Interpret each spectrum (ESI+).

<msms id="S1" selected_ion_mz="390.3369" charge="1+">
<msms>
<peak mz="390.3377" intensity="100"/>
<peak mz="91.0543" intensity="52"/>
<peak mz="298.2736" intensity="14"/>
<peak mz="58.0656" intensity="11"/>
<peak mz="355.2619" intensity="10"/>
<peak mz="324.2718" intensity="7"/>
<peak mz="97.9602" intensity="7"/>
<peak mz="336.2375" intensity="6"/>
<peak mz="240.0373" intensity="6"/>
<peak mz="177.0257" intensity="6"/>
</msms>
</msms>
Formula candidates: C25H44NO2+ 0.51. If right, neutral C25H43NO2, [M+H]+. If C25H44NO2+: peaks explained: 298.2736 C18H36NO2+, 91.0543 C7H7+, 58.0656 C3H8N+. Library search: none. Retention 333 s.

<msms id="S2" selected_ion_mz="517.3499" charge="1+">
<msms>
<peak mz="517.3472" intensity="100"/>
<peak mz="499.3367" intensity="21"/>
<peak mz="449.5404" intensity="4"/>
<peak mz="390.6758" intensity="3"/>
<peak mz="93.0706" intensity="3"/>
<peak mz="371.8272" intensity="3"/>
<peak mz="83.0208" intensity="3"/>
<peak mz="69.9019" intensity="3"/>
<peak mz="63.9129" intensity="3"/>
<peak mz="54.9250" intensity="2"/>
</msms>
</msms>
The ion is C29H50NaO6+. A better scan would help confirm this. Retention 333 s.

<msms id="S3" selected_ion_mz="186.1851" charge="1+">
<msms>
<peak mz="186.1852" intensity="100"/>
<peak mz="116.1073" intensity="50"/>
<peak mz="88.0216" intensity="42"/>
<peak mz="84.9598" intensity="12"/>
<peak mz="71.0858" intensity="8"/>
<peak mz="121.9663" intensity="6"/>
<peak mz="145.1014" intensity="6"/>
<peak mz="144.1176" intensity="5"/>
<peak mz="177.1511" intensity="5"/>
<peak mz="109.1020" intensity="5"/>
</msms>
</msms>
The ion is C11H24NO+. A better scan would help confirm this. Retention 335 s.

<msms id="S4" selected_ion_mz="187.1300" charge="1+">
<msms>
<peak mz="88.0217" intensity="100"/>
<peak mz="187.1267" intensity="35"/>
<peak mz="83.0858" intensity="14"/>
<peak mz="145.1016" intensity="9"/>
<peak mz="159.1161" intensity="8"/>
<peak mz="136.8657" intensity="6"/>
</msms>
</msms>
No formula scored well. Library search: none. Retention 339 s.

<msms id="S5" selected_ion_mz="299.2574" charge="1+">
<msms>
<peak mz="299.2577" intensity="100" label="C18H35O3+ precursor"/>
<peak mz="57.0704" intensity="76" label="C4H9+"/>
<peak mz="71.0858" intensity="56" label="C5H11+"/>
<peak mz="253.1956" intensity="53"/>
<peak mz="95.0854" intensity="42" label="C7H11+"/>
<peak mz="81.0699" intensity="39" label="C6H9+"/>
<peak mz="69.0703" intensity="32" label="C5H9+"/>
<peak mz="85.1012" intensity="29" label="C6H13+"/>
<peak mz="109.1012" intensity="28" label="C8H13+ (C10H22O3 lost)"/>
<peak mz="83.0857" intensity="26" label="C6H11+"/>
</msms>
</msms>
A weak lead: MG 15:0, C18H36O4, [M+H-H2O]+. Retention 339 s.

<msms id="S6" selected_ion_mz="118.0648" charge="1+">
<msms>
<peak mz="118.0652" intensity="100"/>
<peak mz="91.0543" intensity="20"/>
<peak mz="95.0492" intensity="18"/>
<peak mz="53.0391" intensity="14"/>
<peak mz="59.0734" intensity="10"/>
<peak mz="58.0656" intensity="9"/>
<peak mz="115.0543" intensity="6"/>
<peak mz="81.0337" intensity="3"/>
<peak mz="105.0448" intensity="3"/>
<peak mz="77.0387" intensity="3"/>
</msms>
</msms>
Tentative composition C8H8N+. Retention 346 s.

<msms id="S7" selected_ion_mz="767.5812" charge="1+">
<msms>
<peak mz="357.2790" intensity="100" label="C24H37O2+"/>
<peak mz="339.2688" intensity="14" label="C24H35O+"/>
<peak mz="358.2826" intensity="11"/>
<peak mz="135.1169" intensity="10" label="C10H15+"/>
<peak mz="215.1798" intensity="10" label="C16H23+"/>
<peak mz="195.1378" intensity="7" label="C12H19O2+"/>
<peak mz="149.1325" intensity="7" label="C11H17+"/>
<peak mz="81.0701" intensity="7" label="C6H9+"/>
<peak mz="247.1692" intensity="7" label="C16H23O2+"/>
<peak mz="321.2575" intensity="7" label="C24H33+"/>
</msms>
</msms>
[M+H]+ of C48H78O7; a weak lead is CC(CCC(=O)OC1CCC2(C)C(CCC3C2CC(O)C2(C)C(C(C)CCC(=O)O)CCC32)C1)C1CCC2C3CCC4CC(O)CCC4(C)C3CC(O)C12C or something close to it. Likely class: Steroids and steroid derivatives. Retention 346 s.

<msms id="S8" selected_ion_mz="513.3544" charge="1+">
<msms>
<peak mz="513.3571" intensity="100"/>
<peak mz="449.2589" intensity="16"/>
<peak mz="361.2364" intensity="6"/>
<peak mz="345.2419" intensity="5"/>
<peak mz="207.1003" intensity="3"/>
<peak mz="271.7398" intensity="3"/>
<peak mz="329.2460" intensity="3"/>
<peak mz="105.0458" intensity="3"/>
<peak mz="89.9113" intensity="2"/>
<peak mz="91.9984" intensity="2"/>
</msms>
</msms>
C30H50NaO5+; most likely C30H50O5 as [M+Na]+. No structure assigned. Retention 347 s.

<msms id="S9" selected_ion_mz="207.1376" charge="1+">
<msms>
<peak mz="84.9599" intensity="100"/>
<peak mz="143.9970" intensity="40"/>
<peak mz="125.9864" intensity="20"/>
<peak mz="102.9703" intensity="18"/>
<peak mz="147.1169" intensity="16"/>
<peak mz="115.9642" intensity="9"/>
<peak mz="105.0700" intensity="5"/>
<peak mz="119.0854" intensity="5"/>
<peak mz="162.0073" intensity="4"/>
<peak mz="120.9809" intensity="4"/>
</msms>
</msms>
The ion is C13H19O2+. A better scan would help confirm this. Some main peaks are unassigned, so the spectrum may be mixed. Retention 347 s.

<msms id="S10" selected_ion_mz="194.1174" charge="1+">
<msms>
<peak mz="194.1176" intensity="100" label="C11H16NO2+ precursor"/>
<peak mz="135.0441" intensity="65" label="C8H7O2+ (C3H9N lost)"/>
<peak mz="71.9522" intensity="18"/>
<peak mz="58.0656" intensity="18" label="C3H8N+ (C8H8O2 lost)"/>
<peak mz="112.9784" intensity="7"/>
<peak mz="130.9887" intensity="7"/>
<peak mz="111.9684" intensity="4"/>
<peak mz="107.0492" intensity="3" label="C7H7O+ (C4H9NO lost)"/>
</msms>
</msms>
C11H16NO2+; most likely C11H16NO2 as [M]+. No structure assigned. Retention 348 s.
Candidates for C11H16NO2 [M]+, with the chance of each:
- (4-carboxyphenyl)methyl-trimethylazanium, C[N+](C)(C)Cc1ccc(C(=O)O)cc1: 48%
- (3-carboxyphenyl)methyl-trimethylazanium, C[N+](C)(C)Cc1cccc(C(=O)O)c1: 3%
- other: 49%

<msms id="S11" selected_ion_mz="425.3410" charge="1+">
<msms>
<peak mz="149.0963" intensity="100" label="C10H13O+"/>
<peak mz="189.1281" intensity="31" label="C13H17O+"/>
<peak mz="90.9771" intensity="25"/>
<peak mz="425.3439" intensity="19" label="C29H45O2+ precursor"/>
<peak mz="109.1012" intensity="8" label="C8H13+"/>
<peak mz="288.9264" intensity="7"/>
<peak mz="69.0705" intensity="7" label="C5H9+"/>
<peak mz="147.1163" intensity="6" label="C11H15+"/>
<peak mz="175.1116" intensity="6" label="C12H15O+"/>
<peak mz="287.2000" intensity="6" label="C19H27O2+ (C10H18 lost)"/>
</msms>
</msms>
C29H45O2+; most likely C29H44O2 as [M+H]+. No structure assigned. Likely class: Prenol lipids. Retention 352 s.
Candidates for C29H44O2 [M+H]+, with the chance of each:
- alpha-Tocotrienol, CC(C)=CCCC(C)=CCCC(C)=CCCC1(C)CCc2c(C)c(O)c(C)c(C)c2O1: 50%
- CC(=CCCC(C)=CCCC(C)=CCCC1(C)CCc2c(C)cc(C)c(C)c2O1)CO (in silico): 4%
- other: 46%

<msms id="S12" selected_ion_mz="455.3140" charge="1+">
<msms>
<peak mz="455.3112" intensity="100" label="C27H44NaO4+ precursor"/>
<peak mz="95.0856" intensity="32" label="C7H11+"/>
<peak mz="107.0854" intensity="32" label="C8H11+"/>
<peak mz="149.0956" intensity="28" label="C10H13O+"/>
<peak mz="121.1013" intensity="15" label="C9H13+"/>
<peak mz="81.0703" intensity="14" label="C6H9+"/>
<peak mz="109.1010" intensity="11" label="C8H13+"/>
<peak mz="145.1010" intensity="11" label="C11H13+"/>
<peak mz="147.1169" intensity="10" label="C11H15+"/>
<peak mz="159.1172" intensity="9" label="C12H15+"/>
</msms>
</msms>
Tentative composition C27H44NaO4+. Retention 355 s.
Candidates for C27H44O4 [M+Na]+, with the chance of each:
- Calcitetrol, C=C1C(=CC=C2CCCC3(C)C2CCC3C(C)CCC(O)C(C)(C)O)CC(O)CC1O: 47%
- other: 53%

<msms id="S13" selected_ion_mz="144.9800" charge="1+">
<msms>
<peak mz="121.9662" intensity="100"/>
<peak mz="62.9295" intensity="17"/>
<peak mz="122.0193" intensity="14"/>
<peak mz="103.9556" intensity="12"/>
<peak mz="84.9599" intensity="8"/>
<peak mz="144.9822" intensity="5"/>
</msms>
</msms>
Likely inorganic or metal-containing ion. Retention 355 s.

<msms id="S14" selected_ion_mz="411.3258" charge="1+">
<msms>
<peak mz="411.3263" intensity="100" label="C28H43O2+ precursor"/>
<peak mz="69.0704" intensity="23" label="C5H9+"/>
<peak mz="151.0760" intensity="12" label="C9H11O2+"/>
<peak mz="111.1173" intensity="9" label="C8H15+"/>
<peak mz="95.0860" intensity="8" label="C7H11+"/>
<peak mz="359.3552" intensity="8"/>
<peak mz="239.2436" intensity="8"/>
<peak mz="218.9418" intensity="7"/>
<peak mz="109.1017" intensity="7" label="C8H13+"/>
<peak mz="150.0993" intensity="6"/>
</msms>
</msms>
C28H43O2+; most likely C28H42O2 as [M+H]+. No structure assigned. Retention 355 s.
Candidates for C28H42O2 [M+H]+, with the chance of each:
- beta-Tocotrienol, CC(C)=CCCC(C)=CCCC(C)=CCCC1(C)CCc2c(C)c(O)cc(C)c2O1: 42%
- CC(C)=CCCC(C)=CCCC(C)=CCCC1(C)CCc2c(cc(C)c(O)c2C)O1: 8%
- CC(C)=CCCC(C)=CCCC(C)=CCCC(C)=CCc1cc(O)c(O)c(C)c1C: 5%
- gamma-Tocotrienol, CC(C)=CCCC(C)=CCCC(C)=CCCC1(C)CCc2cc(O)c(C)c(C)c2O1: 5%
- CC(C)=CCCC(C)=CCCC(C)=CCCC(C)=CCc1cc(C)c(O)c(O)c1C: 4%
- other: 36%

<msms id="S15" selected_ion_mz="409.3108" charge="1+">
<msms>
<peak mz="149.0961" intensity="100" label="C10H13O+"/>
<peak mz="409.3097" intensity="33" label="C28H41O2+ precursor"/>
<peak mz="81.0700" intensity="26" label="C6H9+"/>
<peak mz="213.1632" intensity="10" label="C16H21+ (C12H20O2 lost)"/>
<peak mz="95.0856" intensity="10" label="C7H11+"/>
<peak mz="107.0857" intensity="9" label="C8H11+"/>
<peak mz="69.0702" intensity="9" label="C5H9+"/>
<peak mz="287.2372" intensity="8" label="C20H31O+ (C8H10O lost)"/>
<peak mz="109.1008" intensity="8" label="C8H13+"/>
<peak mz="280.2247" intensity="7"/>
</msms>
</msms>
Tentative composition C28H41O2+. This ion alone may not settle the call. Retention 357 s.

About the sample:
Species: Rattus norvegicus
Mass spectrometer: Q Exactive
Preparation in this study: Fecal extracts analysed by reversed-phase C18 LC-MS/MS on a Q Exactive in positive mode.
This injection: treatment: control diet; setting: chronic disruption of rhythms; material: feces
Title: ONR Primary - Rat - fecal
MassIVE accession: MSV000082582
